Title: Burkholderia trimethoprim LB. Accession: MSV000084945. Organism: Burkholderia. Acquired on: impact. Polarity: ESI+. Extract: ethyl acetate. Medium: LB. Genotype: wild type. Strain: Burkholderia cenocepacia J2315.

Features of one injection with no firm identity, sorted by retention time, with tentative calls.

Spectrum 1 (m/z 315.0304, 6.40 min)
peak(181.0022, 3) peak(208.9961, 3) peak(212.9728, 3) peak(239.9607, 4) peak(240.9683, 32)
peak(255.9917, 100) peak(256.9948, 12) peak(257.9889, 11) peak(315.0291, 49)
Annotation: [M+CH3CN+H]+ of C10H11NO2S3; a weak lead is 7-hydroxy-5,8-bis(methylsulanyl)-4H-1,4-benzothiazin-3-one, CSc1cc(O)c(SC)c2c1NC(=O)CS2 or something close to it. This ion alone may not settle the call.
Peaks:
315.0291 = C12H15N2O2S3+ precursor
255.9917 = C10H10NOS3+ (loss of C2H5NO)
240.9683 = C9H7NOS3+•

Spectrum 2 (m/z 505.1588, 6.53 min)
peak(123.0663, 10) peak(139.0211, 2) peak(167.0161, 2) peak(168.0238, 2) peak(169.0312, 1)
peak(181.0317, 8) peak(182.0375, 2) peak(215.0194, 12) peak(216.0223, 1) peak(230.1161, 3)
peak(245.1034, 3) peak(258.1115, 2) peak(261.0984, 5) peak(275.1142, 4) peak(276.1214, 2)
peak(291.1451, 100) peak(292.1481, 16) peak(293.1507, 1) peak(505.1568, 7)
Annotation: Low-mass fragments fit 123.0663 C5H7N4+. Tentative formulas, best first: C23H29N4O5S2+, score 0.13. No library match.

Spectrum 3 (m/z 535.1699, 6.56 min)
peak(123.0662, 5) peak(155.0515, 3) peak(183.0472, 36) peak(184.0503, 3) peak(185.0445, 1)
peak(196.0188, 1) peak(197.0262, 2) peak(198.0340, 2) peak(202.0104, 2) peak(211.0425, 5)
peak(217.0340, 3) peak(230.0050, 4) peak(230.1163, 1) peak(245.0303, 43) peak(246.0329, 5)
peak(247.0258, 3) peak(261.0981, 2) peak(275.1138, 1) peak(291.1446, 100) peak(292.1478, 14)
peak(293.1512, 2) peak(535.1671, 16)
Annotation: Ion formula probably C24H31N4O6S2+. This ion alone may not settle the call.
Peaks:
535.1671 = C24H31N4O6S2+ precursor
211.0425 = C10H11O3S+
183.0472 = C9H11O2S+
123.0662 = C5H7N4+

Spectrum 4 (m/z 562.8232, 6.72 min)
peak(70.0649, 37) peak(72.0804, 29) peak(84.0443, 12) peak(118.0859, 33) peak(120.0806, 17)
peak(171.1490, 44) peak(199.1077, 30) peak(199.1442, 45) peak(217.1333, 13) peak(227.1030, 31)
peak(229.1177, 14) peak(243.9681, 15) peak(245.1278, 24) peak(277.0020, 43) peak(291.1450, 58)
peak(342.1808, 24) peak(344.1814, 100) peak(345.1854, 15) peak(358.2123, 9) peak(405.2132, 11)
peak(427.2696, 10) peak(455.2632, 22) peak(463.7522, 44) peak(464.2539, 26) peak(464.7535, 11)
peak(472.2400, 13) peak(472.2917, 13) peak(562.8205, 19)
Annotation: Low-mass fragments fit 171.1490 C9H19N2O+, 120.0806 C8H10N+, 118.0859 C5H12NO2+, 84.0443 C4H6NO+, 72.0804 C4H10N+, 70.0649 C4H8N+. Formula: undetermined. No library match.

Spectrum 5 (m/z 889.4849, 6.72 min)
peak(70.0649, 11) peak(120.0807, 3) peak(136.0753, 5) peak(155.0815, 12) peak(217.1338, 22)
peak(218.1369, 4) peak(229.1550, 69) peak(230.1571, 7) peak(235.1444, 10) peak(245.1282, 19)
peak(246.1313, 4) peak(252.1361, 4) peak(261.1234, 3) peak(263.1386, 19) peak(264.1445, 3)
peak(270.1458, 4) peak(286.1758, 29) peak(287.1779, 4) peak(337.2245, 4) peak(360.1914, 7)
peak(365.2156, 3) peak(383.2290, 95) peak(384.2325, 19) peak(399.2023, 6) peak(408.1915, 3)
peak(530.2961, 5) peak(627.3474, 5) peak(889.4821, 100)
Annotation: [M+H]+ of C46H64N8O10; a weak lead is CCC(C)C(NC(=O)C1CCCN1C(=O)CNC(=O)C1CCCN1C(=O)C(Cc1ccccc1)NC(=O)C1CCCN1C(=O)C(Cc1ccc(O)cc1)NC(=O)C(N)C(C)C)C(=O)O or something close to it. Class: Carboxylic acids and derivatives.
Peaks:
889.4821 = C46H65N8O10+ precursor
286.1758 = C13H24N3O4+
270.1458 = C13H16N7+
263.1386 = C14H19N2O3+
245.1282 = C14H17N2O2+
235.1444 = C13H19N2O2+
229.1550 = C11H21N2O3+
217.1338 = C13H17N2O+
155.0815 = C7H11N2O2+
136.0753 = C8H10NO+
70.0649 = C4H8N+
Candidates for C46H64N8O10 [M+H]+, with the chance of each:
CCC(C)C(NC(=O)C1CCCN1C(=O)CNC(=O)C1CCCN1C(=O)C(Cc1ccccc1)NC(=O)C1CCCN1C(=O)C(Cc1ccc(O)cc1)NC(=O)C(N)C(C)C)C(=O)O, p=0.38
none of these, p=0.62

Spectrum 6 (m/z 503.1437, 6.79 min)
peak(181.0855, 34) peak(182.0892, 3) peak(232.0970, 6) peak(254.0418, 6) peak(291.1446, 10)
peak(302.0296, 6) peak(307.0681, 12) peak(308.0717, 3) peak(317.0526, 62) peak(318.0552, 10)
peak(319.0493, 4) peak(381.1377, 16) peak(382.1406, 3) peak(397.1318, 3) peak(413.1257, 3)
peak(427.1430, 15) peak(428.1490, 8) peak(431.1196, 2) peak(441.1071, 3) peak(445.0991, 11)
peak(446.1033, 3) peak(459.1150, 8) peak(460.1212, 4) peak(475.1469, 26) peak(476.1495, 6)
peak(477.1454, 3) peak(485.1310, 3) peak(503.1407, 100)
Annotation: Ion C23H27N4O5S2+, likely [M+H]+ of C23H26N4O5S2; structure open.
Peaks:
503.1407 = C23H27N4O5S2+ precursor
485.1310 = C23H25N4O4S2+ (loss of H2O)
475.1469 = C22H27N4O4S2+ (loss of CO)
459.1150 = C21H23N4O4S2+ (loss of C2H4O)
445.0991 = C20H21N4O4S2+ (loss of C3H6O)
428.1490 = C21H24N4O4S+•
427.1430 = C21H23N4O4S+ (loss of C2H4OS)
413.1257 = C20H21N4O4S+ (loss of C3H6OS)
397.1318 = C20H21N4O3S+
381.1377 = C20H21N4O2S+
319.0493 = C13H11N4O4S+
317.0526 = C14H13N4OS2+
307.0681 = C13H15N4OS2+
302.0296 = C15H12NO2S2+
291.1446 = C14H19N4O3+
254.0418 = C10H12N3OS2+
232.0970 = C13H14NO3+
181.0855 = C10H13O3+

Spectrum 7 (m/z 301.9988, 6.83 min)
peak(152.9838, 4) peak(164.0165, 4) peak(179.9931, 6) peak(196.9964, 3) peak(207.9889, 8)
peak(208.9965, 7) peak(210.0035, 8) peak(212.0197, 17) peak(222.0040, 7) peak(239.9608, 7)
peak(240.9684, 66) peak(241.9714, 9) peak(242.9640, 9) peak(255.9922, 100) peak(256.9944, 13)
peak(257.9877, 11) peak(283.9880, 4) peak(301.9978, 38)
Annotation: Likely metal adduct ion.

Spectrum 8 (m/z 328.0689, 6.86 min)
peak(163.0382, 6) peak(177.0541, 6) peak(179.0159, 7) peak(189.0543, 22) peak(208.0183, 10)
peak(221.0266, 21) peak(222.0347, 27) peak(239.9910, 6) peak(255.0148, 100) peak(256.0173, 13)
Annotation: Reads as calcium adduct ion (CaC16H18NO2S+).

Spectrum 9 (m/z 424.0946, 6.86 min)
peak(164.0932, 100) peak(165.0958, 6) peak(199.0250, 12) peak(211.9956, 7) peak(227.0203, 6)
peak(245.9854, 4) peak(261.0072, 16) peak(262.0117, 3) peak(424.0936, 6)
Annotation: Formula: undetermined. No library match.

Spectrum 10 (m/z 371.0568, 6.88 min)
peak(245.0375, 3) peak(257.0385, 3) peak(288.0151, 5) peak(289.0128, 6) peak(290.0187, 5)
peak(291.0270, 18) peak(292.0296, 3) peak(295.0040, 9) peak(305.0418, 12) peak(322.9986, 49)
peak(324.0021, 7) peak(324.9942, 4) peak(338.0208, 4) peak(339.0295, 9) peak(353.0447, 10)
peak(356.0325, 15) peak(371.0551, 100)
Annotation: Mass differences fit H2O to 353.0447, CH4O to 339.0295. Formula: undetermined. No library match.

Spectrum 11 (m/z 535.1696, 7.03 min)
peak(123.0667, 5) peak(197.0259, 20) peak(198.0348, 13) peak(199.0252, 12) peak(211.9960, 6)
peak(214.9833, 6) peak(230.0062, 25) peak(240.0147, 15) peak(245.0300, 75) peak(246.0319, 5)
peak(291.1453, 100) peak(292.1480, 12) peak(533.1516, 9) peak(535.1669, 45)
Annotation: Ion formula probably C24H31N4O6S2+. This ion alone may not settle the call.
Peaks:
535.1669 = C24H31N4O6S2+ precursor
240.0147 = C10H10NO2S2+
214.9833 = C8H7O3S2+
198.0348 = C9H10O3S+•
197.0259 = C9H9O3S+
123.0667 = C5H7N4+

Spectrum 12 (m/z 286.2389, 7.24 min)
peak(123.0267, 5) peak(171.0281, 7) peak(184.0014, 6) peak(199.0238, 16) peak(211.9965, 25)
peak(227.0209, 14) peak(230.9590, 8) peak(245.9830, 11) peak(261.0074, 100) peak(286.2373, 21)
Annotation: Ion formula C16H32NO3+; adduct and structure open. This scan alone may not settle the call. Much of the strong signal is not assigned to this ion.

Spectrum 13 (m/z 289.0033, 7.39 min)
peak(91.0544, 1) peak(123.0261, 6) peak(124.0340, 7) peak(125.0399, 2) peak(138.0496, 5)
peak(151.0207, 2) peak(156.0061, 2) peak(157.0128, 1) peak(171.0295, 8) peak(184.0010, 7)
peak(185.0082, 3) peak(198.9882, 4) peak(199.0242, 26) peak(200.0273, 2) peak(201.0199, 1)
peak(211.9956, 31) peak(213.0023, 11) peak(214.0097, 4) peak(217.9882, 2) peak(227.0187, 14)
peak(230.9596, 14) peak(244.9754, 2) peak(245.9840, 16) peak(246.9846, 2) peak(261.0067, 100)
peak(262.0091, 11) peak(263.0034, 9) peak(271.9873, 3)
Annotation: Ion C11H13O3S3+, likely [M+H]+ of C11H12O3S3; structure open.
Peaks:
261.0067 = C10H13O2S3+ (loss of CO)
245.9840 = C9H10O2S3+•
230.9596 = C8H7O2S3+ (loss of C3H6O)
227.0187 = C10H11O2S2+ (loss of CH2OS)
211.9956 = C9H8O2S2+•
199.0242 = C9H11OS2+ (loss of C2H2O2S)
198.9882 = C8H7O2S2+ (loss of C3H6OS)
171.0295 = C8H11S2+
123.0261 = C7H7S+
Candidates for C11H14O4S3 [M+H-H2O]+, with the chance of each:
CSc1c(O)c(SC)c(SC)c(O)c1CC(=O)O, p=0.11
none of these, p=0.89

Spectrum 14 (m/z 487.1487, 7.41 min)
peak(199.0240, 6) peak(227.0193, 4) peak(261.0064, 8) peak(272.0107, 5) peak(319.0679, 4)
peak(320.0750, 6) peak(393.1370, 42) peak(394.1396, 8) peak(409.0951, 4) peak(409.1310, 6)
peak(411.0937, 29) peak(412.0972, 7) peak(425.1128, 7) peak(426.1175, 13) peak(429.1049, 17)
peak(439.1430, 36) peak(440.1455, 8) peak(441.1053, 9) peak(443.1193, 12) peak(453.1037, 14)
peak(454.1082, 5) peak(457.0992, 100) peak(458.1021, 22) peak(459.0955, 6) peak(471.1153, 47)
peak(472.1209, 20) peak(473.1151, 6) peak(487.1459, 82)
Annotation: Mass differences fit CH4S to 439.1430. Tentative formulas, best first: C23H27N4O4S2+, score 0.15. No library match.

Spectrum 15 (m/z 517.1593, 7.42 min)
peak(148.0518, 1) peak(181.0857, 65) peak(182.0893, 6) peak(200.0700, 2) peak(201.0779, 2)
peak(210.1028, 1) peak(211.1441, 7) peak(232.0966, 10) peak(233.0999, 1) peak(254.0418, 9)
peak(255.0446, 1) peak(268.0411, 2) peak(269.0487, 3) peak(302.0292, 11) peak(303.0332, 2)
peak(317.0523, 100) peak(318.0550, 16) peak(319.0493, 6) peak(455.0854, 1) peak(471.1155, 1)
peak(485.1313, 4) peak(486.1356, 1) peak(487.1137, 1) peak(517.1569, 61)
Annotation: Ion C24H29N4O5S2+, likely [M+H]+ of C24H28N4O5S2; structure open.
Peaks:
517.1569 = C24H29N4O5S2+ precursor
319.0493 = C13H11N4O4S+
317.0523 = C14H13N4OS2+
302.0292 = C15H12NO2S2+
254.0418 = C10H12N3OS2+
232.0966 = C13H14NO3+
211.1441 = C11H19N2O2+
181.0857 = C10H13O3+

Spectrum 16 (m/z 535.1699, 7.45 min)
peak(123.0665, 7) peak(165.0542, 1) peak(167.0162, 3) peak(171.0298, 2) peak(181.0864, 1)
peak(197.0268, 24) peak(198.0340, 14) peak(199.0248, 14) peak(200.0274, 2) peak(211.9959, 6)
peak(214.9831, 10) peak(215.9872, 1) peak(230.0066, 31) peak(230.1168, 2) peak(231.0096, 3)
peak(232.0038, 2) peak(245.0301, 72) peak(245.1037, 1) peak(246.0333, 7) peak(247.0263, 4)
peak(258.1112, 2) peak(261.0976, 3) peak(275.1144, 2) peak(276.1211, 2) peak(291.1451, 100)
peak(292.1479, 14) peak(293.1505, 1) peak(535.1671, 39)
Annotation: Ion formula probably C24H31N4O6S2+. This ion alone may not settle the call.
Peaks:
535.1671 = C24H31N4O6S2+ precursor
247.0263 = C9H11O6S+
214.9831 = C8H7O3S2+
197.0268 = C9H9O3S+
123.0665 = C5H7N4+

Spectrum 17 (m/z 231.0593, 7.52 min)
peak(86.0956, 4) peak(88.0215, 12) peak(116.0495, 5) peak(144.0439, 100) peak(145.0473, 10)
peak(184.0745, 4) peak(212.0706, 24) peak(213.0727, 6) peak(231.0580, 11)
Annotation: Tentatively 3-(4,5-dihydro-1,3-thiazole-2-carbonyl)-1H-indole, O=C(C1=NCCS1)c1c[nH]c2ccccc12 (C12H10N2OS, [M+H]+). Class: Indoles and derivatives.
Peaks:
231.0580 = C12H11N2OS+ precursor
184.0745 = C12H10NO+ (loss of HNS)
144.0439 = C9H6NO+ (loss of C3H5NS)
116.0495 = C8H6N+
88.0215 = C3H6NS+
Candidates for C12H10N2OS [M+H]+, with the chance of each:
3-(4,5-dihydro-1,3-thiazole-2-carbonyl)-1H-indole, O=C(C1=NCCS1)c1c[nH]c2ccccc12, p=0.54
none of these, p=0.46

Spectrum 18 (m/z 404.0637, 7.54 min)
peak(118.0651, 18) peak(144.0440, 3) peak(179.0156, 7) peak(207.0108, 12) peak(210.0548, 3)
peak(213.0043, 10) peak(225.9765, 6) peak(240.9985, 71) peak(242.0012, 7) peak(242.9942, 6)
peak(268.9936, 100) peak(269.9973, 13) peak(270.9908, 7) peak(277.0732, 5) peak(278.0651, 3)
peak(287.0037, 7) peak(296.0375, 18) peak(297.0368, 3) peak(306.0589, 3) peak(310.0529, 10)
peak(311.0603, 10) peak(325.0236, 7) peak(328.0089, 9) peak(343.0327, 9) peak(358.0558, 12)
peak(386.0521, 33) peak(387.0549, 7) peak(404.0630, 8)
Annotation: Ion formula probably C19H18NO5S2+.
Peaks:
404.0630 = C19H18NO5S2+ precursor
386.0521 = C19H16NO4S2+ (loss of H2O)
358.0558 = C18H16NO3S2+ (loss of CH2O2)
328.0089 = C16H10NO3S2+ (loss of C3H8O2)
311.0603 = C17H13NO3S+•
310.0529 = C17H12NO3S+ (loss of C2H6O2S)
296.0375 = C16H10NO3S+
287.0037 = C11H11O5S2+
268.9936 = C11H9O4S2+
240.9985 = C10H9O3S2+
213.0043 = C9H9O2S2+
207.0108 = C10H7O3S+
179.0156 = C9H7O2S+
118.0651 = C8H8N+

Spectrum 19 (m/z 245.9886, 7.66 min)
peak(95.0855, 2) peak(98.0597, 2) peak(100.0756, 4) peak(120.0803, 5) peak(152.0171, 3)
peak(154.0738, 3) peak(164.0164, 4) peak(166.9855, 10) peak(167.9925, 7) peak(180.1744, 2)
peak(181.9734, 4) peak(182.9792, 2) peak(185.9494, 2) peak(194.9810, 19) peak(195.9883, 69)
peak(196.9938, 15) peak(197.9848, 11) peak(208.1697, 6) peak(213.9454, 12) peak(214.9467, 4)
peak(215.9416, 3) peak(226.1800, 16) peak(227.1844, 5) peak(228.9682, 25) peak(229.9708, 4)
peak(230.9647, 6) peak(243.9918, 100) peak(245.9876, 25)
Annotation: Mass differences fit CH4S to 197.9848. Formula: undetermined. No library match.
